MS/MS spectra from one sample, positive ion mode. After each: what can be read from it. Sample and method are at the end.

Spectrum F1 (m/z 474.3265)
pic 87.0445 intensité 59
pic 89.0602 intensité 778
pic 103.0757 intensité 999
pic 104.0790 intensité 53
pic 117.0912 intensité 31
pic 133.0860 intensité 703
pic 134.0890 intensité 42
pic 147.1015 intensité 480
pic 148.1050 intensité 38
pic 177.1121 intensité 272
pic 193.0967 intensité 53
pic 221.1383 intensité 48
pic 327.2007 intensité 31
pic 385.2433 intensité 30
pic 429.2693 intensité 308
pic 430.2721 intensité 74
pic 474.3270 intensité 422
C21H48NO10+; most likely C21H44O10 as [M+NH4]+. No structure assigned. Class: Organooxygen compounds. A better scan would help confirm this. Eluted at 2.6 min.
Assigned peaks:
- m/z 474.3270 C21H48NO10+ precursor
- m/z 429.2693 C19H41O10+
- m/z 221.1383 C10H21O5+
- m/z 177.1121 C8H17O4+
- m/z 147.1015 C7H15O3+
- m/z 103.0757 C5H11O2+
- m/z 89.0602 C4H9O2+
- m/z 87.0445 C4H7O2+

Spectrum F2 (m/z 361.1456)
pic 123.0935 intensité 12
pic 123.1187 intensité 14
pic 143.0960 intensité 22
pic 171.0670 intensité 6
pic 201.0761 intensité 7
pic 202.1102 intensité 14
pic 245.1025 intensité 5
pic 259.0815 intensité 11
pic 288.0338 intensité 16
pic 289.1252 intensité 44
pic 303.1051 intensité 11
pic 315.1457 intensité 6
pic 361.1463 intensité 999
C14H26NaO9+; most likely C14H26O9 as [M+Na]+. No structure assigned. A better scan would help confirm this. Eluted at 2.6 min.
Assigned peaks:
- m/z 361.1463 C14H26NaO9+ precursor
- m/z 289.1252 C11H22NaO7+
- m/z 201.0761 C9H13O5+
- m/z 171.0670 C8H11O4+
- m/z 123.1187 C9H15+
Candidates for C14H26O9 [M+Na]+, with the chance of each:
- O=C(O)CCOCCOCCOCCOCCOCCC(=O)O (29%)
- something else (71%)

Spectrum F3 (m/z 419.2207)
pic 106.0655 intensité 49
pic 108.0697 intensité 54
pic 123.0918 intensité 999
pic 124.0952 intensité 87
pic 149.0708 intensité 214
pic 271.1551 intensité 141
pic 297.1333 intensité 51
Tentatively Cc1ccc(NC(=O)NC(C)c2ccccn2)cc1NC(=O)NC(C)c1ccccn1 or a related isomer (C23H26N6O2, [M+H]+). Class: Benzene and substituted derivatives. Eluted at 2.6 min.
Assigned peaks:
- m/z 297.1333 C16H17N4O2+
- m/z 271.1551 C15H19N4O+
- m/z 149.0708 C8H9N2O+
- m/z 123.0918 C7H11N2+
- m/z 106.0655 C7H8N+

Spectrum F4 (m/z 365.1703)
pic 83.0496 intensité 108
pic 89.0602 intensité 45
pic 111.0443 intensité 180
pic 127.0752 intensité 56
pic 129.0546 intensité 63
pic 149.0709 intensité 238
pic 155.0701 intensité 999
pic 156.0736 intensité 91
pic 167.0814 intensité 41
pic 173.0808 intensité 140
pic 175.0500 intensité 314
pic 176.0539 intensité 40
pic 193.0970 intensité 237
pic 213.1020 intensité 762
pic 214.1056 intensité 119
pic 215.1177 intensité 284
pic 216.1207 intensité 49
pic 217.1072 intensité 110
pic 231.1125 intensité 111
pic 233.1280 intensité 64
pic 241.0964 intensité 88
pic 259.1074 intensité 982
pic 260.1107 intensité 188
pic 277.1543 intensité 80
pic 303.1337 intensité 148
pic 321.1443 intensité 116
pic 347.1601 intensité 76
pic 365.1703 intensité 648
C18H25N2O6+; most likely C18H24N2O6 as [M+H]+. No structure assigned. Eluted at 2.6 min.
Assigned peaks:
- m/z 365.1703 C18H25N2O6+ precursor
- m/z 347.1601 C18H23N2O5+
- m/z 321.1443 C16H21N2O5+
- m/z 303.1337 C16H19N2O4+
- m/z 277.1543 C15H21N2O3+
- m/z 259.1074 C14H15N2O3+
- m/z 233.1280 C13H17N2O2+
- m/z 231.1125 C13H15N2O2+
- m/z 217.1072 C10H17O5+
- m/z 215.1177 C13H15N2O+
- m/z 213.1020 C13H13N2O+
- m/z 193.0970 C10H13N2O2+
- m/z 175.0500 C9H7N2O2+
- m/z 173.0808 C8H13O4+
- m/z 167.0814 C8H11N2O2+
- m/z 149.0709 C8H9N2O+
- m/z 129.0546 C6H9O3+
- m/z 127.0752 C7H11O2+
- m/z 111.0443 C6H7O2+
- m/z 89.0602 C4H9O2+
- m/z 83.0496 C5H7O+

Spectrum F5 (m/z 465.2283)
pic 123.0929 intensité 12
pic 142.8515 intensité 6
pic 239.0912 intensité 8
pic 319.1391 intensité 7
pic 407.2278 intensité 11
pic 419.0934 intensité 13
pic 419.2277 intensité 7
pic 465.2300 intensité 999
C19H38NaO11+; most likely C19H38O11 as [M+Na]+. No structure assigned. Class: Carboxylic acids and derivatives. Another ion of the same compound would help confirm this. Eluted at 2.6 min.
Assigned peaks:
- m/z 465.2300 C19H38NaO11+ precursor
- m/z 419.2277 C18H36NaO9+
- m/z 319.1391 C12H24NaO8+

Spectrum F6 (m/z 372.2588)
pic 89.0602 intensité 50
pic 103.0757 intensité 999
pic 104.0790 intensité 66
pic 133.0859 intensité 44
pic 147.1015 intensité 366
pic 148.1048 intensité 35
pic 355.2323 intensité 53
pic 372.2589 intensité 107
Likely COCCOCCOCCOCCOCCOCCOCCOC (C16H34O8, [M+NH4]+). Class: Organooxygen compounds. Eluted at 2.6 min.
Assigned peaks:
- m/z 372.2589 C16H38NO8+ precursor
- m/z 355.2323 C16H35O8+
- m/z 147.1015 C7H15O3+
- m/z 103.0757 C5H11O2+
- m/z 89.0602 C4H9O2+
Candidates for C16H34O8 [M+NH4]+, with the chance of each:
- COCCOCCOCCOCCOCCOCCOCCOC (80%)
- something else (20%)

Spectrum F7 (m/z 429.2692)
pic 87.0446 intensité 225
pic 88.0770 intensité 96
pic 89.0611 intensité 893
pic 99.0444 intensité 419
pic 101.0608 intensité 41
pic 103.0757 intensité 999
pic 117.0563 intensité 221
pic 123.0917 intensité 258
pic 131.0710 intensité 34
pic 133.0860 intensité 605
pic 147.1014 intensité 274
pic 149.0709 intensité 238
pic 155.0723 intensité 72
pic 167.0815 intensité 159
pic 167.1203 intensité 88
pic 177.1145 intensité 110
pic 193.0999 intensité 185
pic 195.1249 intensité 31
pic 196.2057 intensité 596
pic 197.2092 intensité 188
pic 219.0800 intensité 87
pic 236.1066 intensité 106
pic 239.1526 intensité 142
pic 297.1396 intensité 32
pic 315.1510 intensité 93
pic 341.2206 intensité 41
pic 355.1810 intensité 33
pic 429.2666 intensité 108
Tentatively nonaethylene glycol monomethyl ether, COCCOCCOCCOCCOCCOCCOCCOCCOCCO or a related isomer (C19H40O10, [M+H]+). Eluted at 2.7 min.
Assigned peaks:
- m/z 429.2666 C19H41O10+ precursor
- m/z 341.2206 C15H33O8+
- m/z 193.0999 C15H13+
- m/z 147.1014 C7H15O3+
- m/z 117.0563 C5H9O3+
- m/z 103.0757 C5H11O2+
- m/z 101.0608 C5H9O2+
- m/z 99.0444 C5H7O2+
- m/z 89.0611 C4H9O2+
- m/z 87.0446 C4H7O2+
Candidates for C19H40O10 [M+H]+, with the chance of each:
- nonaethylene glycol monomethyl ether, COCCOCCOCCOCCOCCOCCOCCOCCOCCO (34%)
- something else (66%)

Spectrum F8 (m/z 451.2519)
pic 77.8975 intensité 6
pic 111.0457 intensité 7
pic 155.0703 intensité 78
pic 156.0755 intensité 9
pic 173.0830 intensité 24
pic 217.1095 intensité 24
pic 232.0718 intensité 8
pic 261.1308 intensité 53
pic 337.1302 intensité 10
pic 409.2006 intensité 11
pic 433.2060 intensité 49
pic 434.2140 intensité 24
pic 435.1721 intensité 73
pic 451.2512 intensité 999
Likely nonaethylene glycol monomethyl ether, COCCOCCOCCOCCOCCOCCOCCOCCOCCO (C19H40O10, [M+Na]+). Class: Organooxygen compounds. Another ion of the same compound would help confirm this. Eluted at 2.7 min.
Assigned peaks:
- m/z 451.2512 C19H40NaO10+ precursor
- m/z 261.1308 C10H22NaO6+
- m/z 217.1095 C10H17O5+
- m/z 173.0830 C8H13O4+
- m/z 111.0457 C6H7O2+

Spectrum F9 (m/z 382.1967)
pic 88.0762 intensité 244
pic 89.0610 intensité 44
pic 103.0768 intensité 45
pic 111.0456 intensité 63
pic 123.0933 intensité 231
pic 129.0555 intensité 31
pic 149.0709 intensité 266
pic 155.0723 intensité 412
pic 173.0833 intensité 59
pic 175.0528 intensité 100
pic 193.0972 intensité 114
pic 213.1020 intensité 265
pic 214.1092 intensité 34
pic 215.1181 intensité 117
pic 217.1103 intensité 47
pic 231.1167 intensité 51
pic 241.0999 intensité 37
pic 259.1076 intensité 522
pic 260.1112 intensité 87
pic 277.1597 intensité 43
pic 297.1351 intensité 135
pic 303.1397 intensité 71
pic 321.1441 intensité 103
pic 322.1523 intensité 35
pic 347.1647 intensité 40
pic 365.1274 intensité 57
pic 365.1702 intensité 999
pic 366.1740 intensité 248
Neutral losses: NH3 to 365.1702. Fragments with one fitting formula: 123.0933 C7H11N2+, 111.0456 C6H7O2+, 88.0762 C4H10NO+. Ranked ion formulas (unconfirmed): C16H29N3NaO6+ (94% of fragment height). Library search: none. Eluted at 2.7 min.

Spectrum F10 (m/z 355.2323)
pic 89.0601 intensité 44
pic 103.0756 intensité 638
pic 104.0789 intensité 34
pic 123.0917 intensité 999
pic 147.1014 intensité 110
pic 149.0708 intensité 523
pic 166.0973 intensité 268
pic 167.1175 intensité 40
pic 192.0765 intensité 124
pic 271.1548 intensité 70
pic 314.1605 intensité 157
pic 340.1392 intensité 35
Ion formula C16H35O8+; adduct and structure open. Some main peaks are unassigned, so the spectrum may be mixed. Eluted at 2.7 min.

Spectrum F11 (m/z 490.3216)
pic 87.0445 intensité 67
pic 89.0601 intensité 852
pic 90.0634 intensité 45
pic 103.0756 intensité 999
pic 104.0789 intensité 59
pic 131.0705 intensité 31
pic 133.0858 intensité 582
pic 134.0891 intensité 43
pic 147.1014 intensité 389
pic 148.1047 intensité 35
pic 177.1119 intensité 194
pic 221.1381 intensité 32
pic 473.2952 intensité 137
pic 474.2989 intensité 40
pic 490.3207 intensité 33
Likely COCCOCCOCCOCCOCCOCCOCCOCCOCCOCCO (C21H44O11, [M+NH4]+). Class: Organooxygen compounds. Eluted at 2.7 min.
Assigned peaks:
- m/z 490.3207 C21H48NO11+ precursor
- m/z 473.2952 C21H45O11+
- m/z 177.1119 C8H17O4+
- m/z 147.1014 C7H15O3+
- m/z 103.0756 C5H11O2+
- m/z 89.0601 C4H9O2+
- m/z 87.0445 C4H7O2+
Candidates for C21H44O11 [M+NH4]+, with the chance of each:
- COCCOCCOCCOCCOCCOCCOCCOCCOCCOCCO (75%)
- something else (25%)

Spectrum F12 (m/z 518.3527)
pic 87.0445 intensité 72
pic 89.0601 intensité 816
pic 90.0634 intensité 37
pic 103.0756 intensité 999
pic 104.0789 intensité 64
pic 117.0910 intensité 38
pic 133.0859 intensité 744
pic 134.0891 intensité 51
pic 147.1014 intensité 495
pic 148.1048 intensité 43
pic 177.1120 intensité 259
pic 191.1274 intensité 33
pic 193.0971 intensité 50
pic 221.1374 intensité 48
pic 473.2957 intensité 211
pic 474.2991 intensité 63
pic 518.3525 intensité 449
Neutral losses: C2H7N to 473.2957. Fragments with one fitting formula: 89.0601 C4H9O2+, 87.0445 C4H7O2+. Often a marker: 89.0601 (polyethylene glycol unit); isomers are possible. No confident formula. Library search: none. Eluted at 2.7 min.

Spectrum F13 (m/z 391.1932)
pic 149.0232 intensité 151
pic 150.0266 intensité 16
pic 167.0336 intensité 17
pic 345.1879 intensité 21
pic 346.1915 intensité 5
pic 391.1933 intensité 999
C16H32NaO9+; most likely C16H32O9 as [M+Na]+. No structure assigned. Class: Carboxylic acids and derivatives. Another ion of the same compound would help confirm this. Eluted at 2.7 min.
Assigned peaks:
- m/z 391.1933 C16H32NaO9+ precursor
- m/z 345.1879 C15H30NaO7+
- m/z 167.0336 C8H7O4+
- m/z 149.0232 C8H5O3+

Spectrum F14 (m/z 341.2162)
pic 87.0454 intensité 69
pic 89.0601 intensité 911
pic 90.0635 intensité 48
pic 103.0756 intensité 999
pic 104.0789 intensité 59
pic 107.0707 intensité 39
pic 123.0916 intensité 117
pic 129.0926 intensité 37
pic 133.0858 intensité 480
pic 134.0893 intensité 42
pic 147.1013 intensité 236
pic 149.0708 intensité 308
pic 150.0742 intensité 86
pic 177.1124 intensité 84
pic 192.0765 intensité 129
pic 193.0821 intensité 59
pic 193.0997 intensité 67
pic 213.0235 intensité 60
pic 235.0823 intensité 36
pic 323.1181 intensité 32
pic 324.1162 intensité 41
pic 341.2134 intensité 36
C15H33O8+; most likely C15H32O8 as [M+H]+. No structure assigned. Class: Organooxygen compounds. Eluted at 2.7 min.
Assigned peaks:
- m/z 177.1124 C8H17O4+
- m/z 147.1013 C7H15O3+
- m/z 103.0756 C5H11O2+
- m/z 89.0601 C4H9O2+
- m/z 87.0454 C4H7O2+
Candidates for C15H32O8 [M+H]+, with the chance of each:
- COCCOCCOCCOCCOCCOCCOCCO (27%)
- something else (73%)

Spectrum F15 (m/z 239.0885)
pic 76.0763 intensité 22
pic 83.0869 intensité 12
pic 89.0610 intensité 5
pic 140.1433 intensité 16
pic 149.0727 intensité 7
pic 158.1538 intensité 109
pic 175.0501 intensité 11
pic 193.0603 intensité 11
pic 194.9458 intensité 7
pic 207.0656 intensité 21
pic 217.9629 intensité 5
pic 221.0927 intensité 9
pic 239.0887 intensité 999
Ion formula C10H16NaO5+; adduct and structure open. Another ion of the same compound would help confirm this. Eluted at 2.7 min.

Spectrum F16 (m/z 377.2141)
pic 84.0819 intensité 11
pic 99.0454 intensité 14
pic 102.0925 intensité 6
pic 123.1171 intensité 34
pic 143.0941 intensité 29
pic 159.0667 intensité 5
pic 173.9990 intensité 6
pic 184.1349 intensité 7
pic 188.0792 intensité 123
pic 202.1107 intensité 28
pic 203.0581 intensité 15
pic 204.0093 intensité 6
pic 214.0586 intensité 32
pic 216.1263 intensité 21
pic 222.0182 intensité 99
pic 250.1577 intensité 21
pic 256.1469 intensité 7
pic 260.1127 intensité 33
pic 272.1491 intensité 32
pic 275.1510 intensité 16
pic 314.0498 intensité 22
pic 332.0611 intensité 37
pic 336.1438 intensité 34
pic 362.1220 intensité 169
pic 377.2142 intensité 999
Ion formula C16H34NaO8+; adduct and structure open. Another ion of the same compound would help confirm this. Eluted at 2.7 min.

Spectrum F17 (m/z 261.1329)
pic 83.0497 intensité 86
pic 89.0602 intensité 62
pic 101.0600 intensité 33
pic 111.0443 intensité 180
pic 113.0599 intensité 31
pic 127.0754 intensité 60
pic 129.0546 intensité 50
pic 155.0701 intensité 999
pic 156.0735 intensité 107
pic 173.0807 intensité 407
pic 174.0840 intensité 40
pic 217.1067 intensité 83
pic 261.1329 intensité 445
Reads as magnesium adduct ion (MgC12H19N3O2+). Eluted at 2.7 min.

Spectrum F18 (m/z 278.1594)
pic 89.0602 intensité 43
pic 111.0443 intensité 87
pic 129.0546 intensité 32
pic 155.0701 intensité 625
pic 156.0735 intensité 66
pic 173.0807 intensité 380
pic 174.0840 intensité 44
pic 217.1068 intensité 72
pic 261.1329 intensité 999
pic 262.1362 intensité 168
[M+NH4]+ of C12H20O6; best candidate, uncertain: 1,4,7,10-tetraoxacyclohexadecane-11,16-dione, O=C1CCCCC(=O)OCCOCCOCCO1. Eluted at 2.7 min.
Assigned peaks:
- m/z 261.1329 C12H21O6+
- m/z 217.1068 C10H17O5+
- m/z 173.0807 C8H13O4+
- m/z 111.0443 C6H7O2+
- m/z 89.0602 C4H9O2+
Candidates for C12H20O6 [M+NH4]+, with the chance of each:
- 1,4,7,10-tetraoxacyclohexadecane-11,16-dione, O=C1CCCCC(=O)OCCOCCOCCO1 (61%)
- something else (39%)

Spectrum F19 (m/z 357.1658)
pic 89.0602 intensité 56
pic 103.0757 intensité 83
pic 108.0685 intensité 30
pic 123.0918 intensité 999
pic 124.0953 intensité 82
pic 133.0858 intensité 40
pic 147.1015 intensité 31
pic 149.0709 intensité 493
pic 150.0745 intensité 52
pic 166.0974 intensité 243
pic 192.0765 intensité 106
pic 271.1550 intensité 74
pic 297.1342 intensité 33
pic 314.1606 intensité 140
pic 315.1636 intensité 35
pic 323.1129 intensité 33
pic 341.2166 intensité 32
Best ion formula, uncertain: C17H21N6O3+. Eluted at 2.7 min.
Assigned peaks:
- m/z 314.1606 C16H20N5O2+
- m/z 271.1550 C15H19N4O+
- m/z 192.0765 C9H10N3O2+
- m/z 166.0974 C8H12N3O+
- m/z 149.0709 C8H9N2O+
- m/z 123.0918 C7H11N2+
- m/z 103.0757 C5H11O2+

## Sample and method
Organism: Homo sapiens
Instrument: Q Exactive
Study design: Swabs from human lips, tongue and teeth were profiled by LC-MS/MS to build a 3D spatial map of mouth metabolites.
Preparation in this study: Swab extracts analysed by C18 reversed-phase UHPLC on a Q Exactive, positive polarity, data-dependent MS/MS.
Material: mouth swab
Method: C18 RP-UHPLC, Q Exactive, positive mode
Dataset: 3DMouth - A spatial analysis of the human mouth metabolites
Tags: Human, Swab, Mouth, Teeth
MassIVE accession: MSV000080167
